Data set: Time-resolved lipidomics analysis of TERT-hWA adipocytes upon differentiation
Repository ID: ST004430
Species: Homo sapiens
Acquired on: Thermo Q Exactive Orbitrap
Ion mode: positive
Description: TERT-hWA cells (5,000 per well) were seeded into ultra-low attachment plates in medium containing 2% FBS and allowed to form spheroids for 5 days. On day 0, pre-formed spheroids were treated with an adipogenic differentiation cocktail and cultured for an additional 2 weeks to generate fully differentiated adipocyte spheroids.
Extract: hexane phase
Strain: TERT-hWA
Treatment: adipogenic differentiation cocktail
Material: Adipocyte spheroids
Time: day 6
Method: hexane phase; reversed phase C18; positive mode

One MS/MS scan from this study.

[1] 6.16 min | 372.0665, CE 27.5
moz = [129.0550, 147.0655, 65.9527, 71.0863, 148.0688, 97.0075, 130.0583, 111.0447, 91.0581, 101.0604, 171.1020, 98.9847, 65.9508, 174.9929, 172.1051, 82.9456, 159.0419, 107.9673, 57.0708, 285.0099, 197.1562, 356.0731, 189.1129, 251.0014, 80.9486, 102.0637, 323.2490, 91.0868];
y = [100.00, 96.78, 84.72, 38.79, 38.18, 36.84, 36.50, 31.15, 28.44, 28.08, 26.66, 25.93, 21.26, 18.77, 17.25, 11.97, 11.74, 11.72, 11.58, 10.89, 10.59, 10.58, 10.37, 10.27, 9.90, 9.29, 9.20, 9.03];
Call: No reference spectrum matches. Formula: undetermined. Fragments with one fitting formula: 171.1020 C9H15O3+, 129.0550 C6H9O3+, 111.0447 C6H7O2+, 101.0604 C5H9O2+, 91.0868 C3H11N2O+, 71.0863 C5H11+. The spectrum may be mixed.
